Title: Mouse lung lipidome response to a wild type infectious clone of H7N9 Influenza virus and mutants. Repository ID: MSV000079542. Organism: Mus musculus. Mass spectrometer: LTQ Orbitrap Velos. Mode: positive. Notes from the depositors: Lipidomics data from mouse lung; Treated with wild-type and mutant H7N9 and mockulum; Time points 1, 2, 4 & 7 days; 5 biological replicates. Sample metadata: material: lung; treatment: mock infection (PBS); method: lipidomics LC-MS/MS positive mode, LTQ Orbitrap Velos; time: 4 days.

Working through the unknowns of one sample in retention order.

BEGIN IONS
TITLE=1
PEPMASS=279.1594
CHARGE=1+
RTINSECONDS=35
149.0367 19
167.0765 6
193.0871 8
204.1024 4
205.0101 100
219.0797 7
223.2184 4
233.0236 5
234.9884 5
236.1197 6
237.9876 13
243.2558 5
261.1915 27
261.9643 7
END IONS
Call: Ion formula probably C16H23O4+. A better scan would help confirm this. Some main peaks are unassigned, so the spectrum may be mixed.

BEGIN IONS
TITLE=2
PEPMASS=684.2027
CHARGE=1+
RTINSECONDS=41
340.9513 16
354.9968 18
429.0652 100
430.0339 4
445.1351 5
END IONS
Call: Likely siloxane background ion. A better scan would help confirm this. Confidence 0.93.

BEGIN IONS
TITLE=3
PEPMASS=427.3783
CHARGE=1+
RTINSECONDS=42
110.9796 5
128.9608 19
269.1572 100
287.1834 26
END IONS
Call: Composition C26H51O4+; not identified further. A better scan would help confirm this. Some main peaks are unassigned, so the spectrum may be mixed.

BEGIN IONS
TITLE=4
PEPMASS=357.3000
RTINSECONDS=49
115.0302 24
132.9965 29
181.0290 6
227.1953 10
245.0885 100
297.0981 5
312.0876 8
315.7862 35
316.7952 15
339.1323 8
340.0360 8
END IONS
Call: Ion formula probably C21H41O4+. A better scan would help confirm this. Some main peaks are unassigned, so the spectrum may be mixed.

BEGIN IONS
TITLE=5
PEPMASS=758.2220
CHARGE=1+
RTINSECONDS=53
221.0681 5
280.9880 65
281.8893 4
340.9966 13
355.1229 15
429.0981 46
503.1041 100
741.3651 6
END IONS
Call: Likely siloxane background ion. A better scan would help confirm this. Confidence 0.93.

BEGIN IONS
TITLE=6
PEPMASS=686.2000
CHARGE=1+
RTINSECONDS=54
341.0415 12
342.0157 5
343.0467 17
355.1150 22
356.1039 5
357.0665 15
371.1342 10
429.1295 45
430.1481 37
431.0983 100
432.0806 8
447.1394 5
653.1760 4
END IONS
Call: Ranked ion formulas (unconfirmed): C38H33NNaO10+ (score 0.09, explains 90%).

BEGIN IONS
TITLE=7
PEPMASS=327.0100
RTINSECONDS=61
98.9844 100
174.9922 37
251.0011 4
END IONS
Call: Ion formula probably C9H19Cl3O4P+.

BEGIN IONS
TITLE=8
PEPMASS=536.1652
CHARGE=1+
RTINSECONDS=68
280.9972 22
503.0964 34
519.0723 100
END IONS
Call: Likely siloxane background ion. A better scan would help confirm this. Confidence 0.93.

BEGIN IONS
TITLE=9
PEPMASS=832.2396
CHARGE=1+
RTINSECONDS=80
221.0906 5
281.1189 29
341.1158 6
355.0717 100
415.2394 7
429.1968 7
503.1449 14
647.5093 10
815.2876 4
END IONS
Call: Likely siloxane background ion. A better scan would help confirm this. Confidence 0.93.

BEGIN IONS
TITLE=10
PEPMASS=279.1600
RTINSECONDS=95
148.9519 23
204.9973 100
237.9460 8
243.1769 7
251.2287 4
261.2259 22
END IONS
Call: Composition C16H23O4+; not identified further. A better scan would help confirm this. Some main peaks are unassigned, so the spectrum may be mixed.

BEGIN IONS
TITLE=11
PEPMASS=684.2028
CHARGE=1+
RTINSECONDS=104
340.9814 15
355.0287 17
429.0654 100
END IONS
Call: Likely siloxane background ion. A better scan would help confirm this. Confidence 0.93.

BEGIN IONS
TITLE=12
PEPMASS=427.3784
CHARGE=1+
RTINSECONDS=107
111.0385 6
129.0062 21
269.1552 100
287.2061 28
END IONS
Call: Composition C26H51O4+; not identified further. A better scan would help confirm this. Some main peaks are unassigned, so the spectrum may be mixed.

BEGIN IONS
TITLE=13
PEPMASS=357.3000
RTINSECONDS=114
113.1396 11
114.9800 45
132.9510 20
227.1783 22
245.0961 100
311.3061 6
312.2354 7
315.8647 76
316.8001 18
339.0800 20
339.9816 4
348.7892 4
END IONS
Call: Ion formula probably C21H41O4+. A better scan would help confirm this. Some main peaks are unassigned, so the spectrum may be mixed.

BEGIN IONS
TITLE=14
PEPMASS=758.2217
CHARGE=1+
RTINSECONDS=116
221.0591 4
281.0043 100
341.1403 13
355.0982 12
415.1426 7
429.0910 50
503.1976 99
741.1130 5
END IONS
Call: Likely siloxane background ion. A better scan would help confirm this. Confidence 0.93.

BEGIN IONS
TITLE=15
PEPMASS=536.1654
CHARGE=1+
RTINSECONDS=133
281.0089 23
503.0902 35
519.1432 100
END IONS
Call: Likely siloxane background ion. A better scan would help confirm this. Confidence 0.93.

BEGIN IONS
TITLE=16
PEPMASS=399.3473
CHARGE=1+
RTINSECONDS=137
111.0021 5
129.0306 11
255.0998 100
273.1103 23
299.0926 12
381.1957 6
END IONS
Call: Ion formula probably C24H47O4+. A better scan would help confirm this. Some main peaks are unassigned, so the spectrum may be mixed.

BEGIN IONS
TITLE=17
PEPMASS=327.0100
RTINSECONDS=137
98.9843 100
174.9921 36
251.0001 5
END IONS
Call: Ion formula probably C9H19Cl3O4P+. Confidence 0.80.
Structure candidates for C9H18Cl3O4P [M+H]+, most likely first: Tris(2-chloropropyl) phosphate, CC(Cl)COP(=O)(OCC(C)Cl)OCC(C)Cl (0.39) | Tris(1-chloro-2-propyl)phosphate, CC(CCl)OP(=O)(OC(C)CCl)OC(C)CCl (0.17) | bis(1-chloropropan-2-yl) 2-chloropropyl phosphate, CC(Cl)COP(=O)(OC(C)CCl)OC(C)CCl (0.06) | 1-chloropropan-2-yl bis(2-chloropropyl) phosphate, CC(Cl)COP(=O)(OCC(C)Cl)OC(C)CCl (0.04) | Tris(3-chloropropyl) phosphate, O=P(OCCCCl)(OCCCCl)OCCCCl (0.04) | none of these (0.30)

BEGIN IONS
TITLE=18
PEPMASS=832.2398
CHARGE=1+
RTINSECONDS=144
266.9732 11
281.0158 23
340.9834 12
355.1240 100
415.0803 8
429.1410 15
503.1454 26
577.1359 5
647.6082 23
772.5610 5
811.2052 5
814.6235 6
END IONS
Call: Likely siloxane background ion. A better scan would help confirm this. Confidence 0.93.

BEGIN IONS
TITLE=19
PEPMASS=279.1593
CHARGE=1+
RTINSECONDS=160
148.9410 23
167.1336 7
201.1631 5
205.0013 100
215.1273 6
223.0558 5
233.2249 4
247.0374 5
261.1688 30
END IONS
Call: Ion formula probably C16H23O4+. A better scan would help confirm this. Some main peaks are unassigned, so the spectrum may be mixed.
